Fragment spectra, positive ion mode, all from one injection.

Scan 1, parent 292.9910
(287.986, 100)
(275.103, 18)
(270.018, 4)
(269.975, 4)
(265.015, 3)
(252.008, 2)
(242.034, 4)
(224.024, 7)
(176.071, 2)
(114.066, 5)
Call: Likely inorganic or metal-containing ion. Energy setting: 10.

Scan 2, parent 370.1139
(370.114, 37) "precursor"
(258.971, 3)
(194.118, 3)
(194.081, 100) "C10H12NO3+"
(151.039, 2)
Call: Ion formula C16H20NO9+; adduct and structure open. Likely class: Organooxygen compounds. A better scan would help confirm this. Energy setting: 20.

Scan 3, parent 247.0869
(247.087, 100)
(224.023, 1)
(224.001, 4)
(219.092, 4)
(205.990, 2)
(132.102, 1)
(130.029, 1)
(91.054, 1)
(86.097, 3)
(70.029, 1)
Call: Mass differences fit CO to 219.092. Fragments with one fitting formula: 132.102 C6H14NO2+, 91.054 C7H7+, 86.097 C5H12N+, 70.029 C3H4NO+. Possible markers: 91.054 (benzyl or tropylium), 86.097 (leucine or isoleucine immonium). No confident formula. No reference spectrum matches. Energy setting: 30.

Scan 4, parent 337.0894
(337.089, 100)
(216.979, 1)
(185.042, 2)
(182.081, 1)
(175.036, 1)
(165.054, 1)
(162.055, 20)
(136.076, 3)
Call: Ion formula C14H18NaO8+; adduct and structure open. A better scan would help confirm this. Energy setting: 25.

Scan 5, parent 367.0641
(262.999, 2)
(255.973, 5)
(254.057, 36)
(252.040, 13)
(252.018, 42)
(250.999, 6)
(250.003, 6)
(240.041, 12)
(236.046, 100)
(234.030, 12)
(233.029, 6) "C8H9O8+"
(226.039, 6)
(224.023, 9)
(222.030, 8)
(219.990, 2)
(211.004, 8)
(208.028, 6)
(206.012, 7)
(205.079, 16)
(199.021, 17) "C6H8NaO6+"
(196.028, 5)
(192.993, 5)
(191.995, 5)
(191.118, 10)
(191.081, 8)
(190.086, 5)
(181.011, 8) "C6H6NaO5+"
(180.033, 5)
(178.018, 6)
(151.039, 24) "C8H7O3+"
(114.066, 2)
(100.076, 4)
(84.081, 5)
(70.065, 5)
Call: Best ion formula, uncertain: C14H16NaO10+. This ion alone may not settle the call. Energy setting: 40.

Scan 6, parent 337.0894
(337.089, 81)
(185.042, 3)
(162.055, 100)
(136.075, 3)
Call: Ion formula C14H18NaO8+; adduct and structure open. A better scan would help confirm this. Much of the strong signal is not assigned to this ion. Energy setting: 30.

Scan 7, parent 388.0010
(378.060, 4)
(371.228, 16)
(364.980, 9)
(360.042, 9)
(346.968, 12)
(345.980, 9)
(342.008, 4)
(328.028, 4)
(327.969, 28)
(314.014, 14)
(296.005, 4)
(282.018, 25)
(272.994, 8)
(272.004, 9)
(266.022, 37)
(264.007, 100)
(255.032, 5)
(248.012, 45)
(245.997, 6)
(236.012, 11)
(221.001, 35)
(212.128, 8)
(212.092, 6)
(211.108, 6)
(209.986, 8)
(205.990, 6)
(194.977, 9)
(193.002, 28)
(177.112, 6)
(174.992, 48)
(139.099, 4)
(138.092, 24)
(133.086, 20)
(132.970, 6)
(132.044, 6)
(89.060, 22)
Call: Likely iron adduct ion: FeC18H10N3O4+. A better scan would help confirm this. Energy setting: 20.

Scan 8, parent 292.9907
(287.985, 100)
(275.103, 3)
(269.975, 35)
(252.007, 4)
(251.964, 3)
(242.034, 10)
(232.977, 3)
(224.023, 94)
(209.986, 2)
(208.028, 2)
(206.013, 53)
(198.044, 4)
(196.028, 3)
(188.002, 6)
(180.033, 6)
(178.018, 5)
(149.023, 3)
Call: Likely metal adduct ion. Energy setting: 20.

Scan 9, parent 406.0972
(274.055, 31) "C9H9N5NaO4+"
(256.044, 7)
(230.118, 34)
(230.081, 23)
(230.065, 11) "C8H9N5NaO2+"
(210.064, 4) "C10H9N3NaO+"
(202.070, 7) "C7H9N5NaO+"
(184.060, 17) "C7H7N5Na+"
(164.058, 5)
(159.028, 12)
(158.044, 100) "C5H5N5Na+"
(151.039, 33) "C8H7O3+"
(139.000, 13) "C4H4NaO4+"
(136.062, 16) "C5H6N5+"
(132.969, 5)
(114.066, 4)
(85.029, 2)
(84.081, 6) "C5H10N+"
(70.065, 2)
Call: [M+Na]+ of C14H17N5O8; best candidate, uncertain: S-N6-succinyladenosine, O=C(O)CC(Nc1ncnc2c1ncn2C1OC(CO)C(O)C1O)C(=O)O. A better scan would help confirm this. Energy setting: 50.
Candidates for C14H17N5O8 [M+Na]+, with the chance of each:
- S-N6-succinyladenosine, O=C(O)CC(Nc1ncnc2c1ncn2C1OC(CO)C(O)C1O)C(=O)O, p=63%
- not listed, p=37%

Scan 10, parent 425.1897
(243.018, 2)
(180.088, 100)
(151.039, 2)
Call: No confident formula. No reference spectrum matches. Energy setting: 40.

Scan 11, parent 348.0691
(346.046, 3)
(275.320, 2)
(241.166, 2)
(208.246, 2)
(208.102, 2)
(197.156, 2)
(191.995, 6)
(178.938, 2)
(175.999, 2)
(163.999, 2)
(132.044, 100) "C8H6NO+"
(125.071, 8)
(116.966, 3)
(115.122, 2)
(104.050, 12) "C7H6N+"
(98.060, 8) "C5H8NO+"
(95.085, 3)
(86.096, 7)
(85.084, 7)
(84.081, 30) "C5H10N+"
(84.044, 6) "C4H6NO+"
(82.065, 3)
(74.060, 12) "C3H8NO+"
(74.024, 4)
(70.065, 5) "C4H8N+"
(70.029, 6) "C3H4NO+"
(67.054, 3)
(58.076, 2)
(58.065, 4) "C3H8N+"
(57.034, 3)
(56.965, 5)
(56.049, 5) "C3H6N+"
Call: Ion C14H15NNaO8+, likely [M+Na]+ of C14H15NO8; structure open. Likely class: Organooxygen compounds. A better scan would help confirm this. Energy setting: 60.

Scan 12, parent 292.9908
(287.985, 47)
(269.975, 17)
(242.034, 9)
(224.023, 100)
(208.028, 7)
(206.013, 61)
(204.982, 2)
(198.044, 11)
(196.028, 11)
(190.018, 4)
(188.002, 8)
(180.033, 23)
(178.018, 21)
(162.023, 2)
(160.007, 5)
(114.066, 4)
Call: Likely calcium adduct ion: CaC10H9N2O4S+. Energy setting: 25.

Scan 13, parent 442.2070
(442.207, 4) "precursor"
(321.097, 3)
(266.107, 2)
(265.104, 4)
(147.044, 12) "C9H7O2+"
(141.102, 3)
(58.065, 100) "C3H8N+"
Call: Ion C21H32NO9+, likely [M+H]+ of C21H31NO9; structure open. Likely class: Organooxygen compounds. A better scan would help confirm this. Energy setting: 20.

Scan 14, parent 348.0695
(266.087, 2)
(253.941, 2)
(247.950, 2)
(240.770, 2)
(223.066, 2)
(193.905, 2)
(191.995, 4)
(141.128, 2)
(140.187, 2)
(132.044, 100) "C8H6NO+"
(125.071, 7)
(116.966, 3)
(104.050, 13) "C7H6N+"
(98.060, 10) "C5H8NO+"
(95.086, 2)
(95.049, 3)
(86.096, 6)
(85.084, 5)
(84.081, 17) "C5H10N+"
(84.044, 5) "C4H6NO+"
(74.060, 13) "C3H8NO+"
(74.024, 5) "C2H4NO2+"
(70.065, 5) "C4H8N+"
(70.029, 8) "C3H4NO+"
(69.906, 2)
(67.054, 3)
(58.065, 4)
(56.965, 4)
(56.049, 9) "C3H6N+"
Call: Ion C14H15NNaO8+, likely [M+Na]+ of C14H15NO8; structure open. A better scan would help confirm this. Energy setting: 60.

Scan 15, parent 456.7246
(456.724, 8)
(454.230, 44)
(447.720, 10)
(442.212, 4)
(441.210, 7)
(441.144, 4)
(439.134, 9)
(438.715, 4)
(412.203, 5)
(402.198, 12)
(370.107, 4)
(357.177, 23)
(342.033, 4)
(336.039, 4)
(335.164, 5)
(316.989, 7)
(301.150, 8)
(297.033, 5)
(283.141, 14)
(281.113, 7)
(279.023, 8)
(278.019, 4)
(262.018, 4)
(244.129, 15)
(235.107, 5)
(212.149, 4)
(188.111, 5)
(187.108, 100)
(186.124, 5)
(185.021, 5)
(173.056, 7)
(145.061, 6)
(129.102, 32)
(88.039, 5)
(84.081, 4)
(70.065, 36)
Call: Fragments with one fitting formula: 173.056 C6H9N2O4+, 145.061 C5H9N2O3+, 129.102 C6H13N2O+, 70.065 C4H8N+. Possible markers: 70.065 (proline immonium). No confident formula. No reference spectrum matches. Energy setting: 20.

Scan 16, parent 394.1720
(394.169, 10) "precursor"
(340.699, 8)
(330.008, 20)
(267.303, 9)
(266.043, 8)
(261.975, 12)
(248.035, 11)
(239.046, 10)
(230.070, 8)
(219.113, 34)
(218.118, 14) "C13H16NO2+"
(218.101, 16)
(218.082, 21)
(183.102, 35) "C10H15O3+"
(178.225, 28)
(165.092, 100) "C10H13O2+"
(159.029, 9) "C6H7O5+"
(156.835, 8)
(149.039, 9)
(141.018, 11) "C6H5O4+"
(137.096, 44) "C9H13O+"
(121.065, 45) "C8H9O+"
(109.102, 40) "C8H13+"
(95.918, 5)
(87.039, 5)
(84.081, 5) "C5H10N+"
(70.086, 8)
(59.049, 82) "C3H7O+"
Call: Best ion formula, uncertain: C16H28NO10+. A better scan would help confirm this. Energy setting: 20.

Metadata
Study organism: Homo sapiens
Project: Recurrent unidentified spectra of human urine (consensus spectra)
